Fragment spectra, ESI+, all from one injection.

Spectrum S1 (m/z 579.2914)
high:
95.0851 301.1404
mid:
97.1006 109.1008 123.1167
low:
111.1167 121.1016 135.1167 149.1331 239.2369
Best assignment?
Best ion formula, uncertain: C32H44NaO8+. This scan alone may not settle the call. (p = 0.82). Retention 2035 s.
Peak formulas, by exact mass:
- 95.0851 C7H11+
- 97.1006 C7H13+
- 109.1008 C8H13+
- 111.1167 C8H15+
- 121.1016 C9H13+
- 123.1167 C9H15+
- 135.1167 C10H15+
- 149.1331 C11H17+
- 239.2369 C16H31O+
- 301.1404 C16H22NaO4+

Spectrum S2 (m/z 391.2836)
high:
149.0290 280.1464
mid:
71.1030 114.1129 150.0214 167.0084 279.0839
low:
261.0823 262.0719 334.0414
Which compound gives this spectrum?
Ion formula C24H39O4+; adduct and structure open. This scan alone may not settle the call. Much of the strong signal is not assigned to this ion. Retention 2012 s.

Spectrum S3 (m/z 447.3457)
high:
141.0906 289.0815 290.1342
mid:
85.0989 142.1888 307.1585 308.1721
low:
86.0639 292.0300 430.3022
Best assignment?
Best ion formula, uncertain: C28H47O4+. Much of the strong signal is not assigned to this ion. Retention 2032 s.

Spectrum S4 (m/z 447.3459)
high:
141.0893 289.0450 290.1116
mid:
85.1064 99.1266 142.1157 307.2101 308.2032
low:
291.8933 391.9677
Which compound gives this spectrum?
Best ion formula, uncertain: C28H47O4+. This scan alone may not settle the call. Much of the strong signal is not assigned to this ion. Retention 2042 s.

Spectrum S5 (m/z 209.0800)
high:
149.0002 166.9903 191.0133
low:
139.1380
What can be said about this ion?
Likely calcium adduct ion: CaC5H17N2O4+. This scan alone may not settle the call. (p = 0.73). Retention 2020 s.

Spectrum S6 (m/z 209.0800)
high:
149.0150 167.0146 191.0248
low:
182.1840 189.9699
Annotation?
Likely calcium adduct ion: CaC5H17N2O4+. This scan alone may not settle the call. (p = 0.73). Retention 2009 s.

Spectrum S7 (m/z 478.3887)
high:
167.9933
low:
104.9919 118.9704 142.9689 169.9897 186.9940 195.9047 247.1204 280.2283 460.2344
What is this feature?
Best ion formula, uncertain: C29H52NO4+. This scan alone may not settle the call. Retention 2027 s.

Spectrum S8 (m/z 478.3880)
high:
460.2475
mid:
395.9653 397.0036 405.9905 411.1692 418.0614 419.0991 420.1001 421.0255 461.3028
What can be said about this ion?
Ion formula C29H52NO4+; adduct and structure open. This scan alone may not settle the call. Much of the strong signal is not assigned to this ion. Retention 2007 s.

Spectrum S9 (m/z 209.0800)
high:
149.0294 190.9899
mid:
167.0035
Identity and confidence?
Best ion formula, uncertain: C11H13O4+. Much of the strong signal is not assigned to this ion. Retention 2041 s.

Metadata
Instrument: LTQ Velos ETD
Run type: pooled QC
Method: LC-MS/MS lipidomics positive mode
Data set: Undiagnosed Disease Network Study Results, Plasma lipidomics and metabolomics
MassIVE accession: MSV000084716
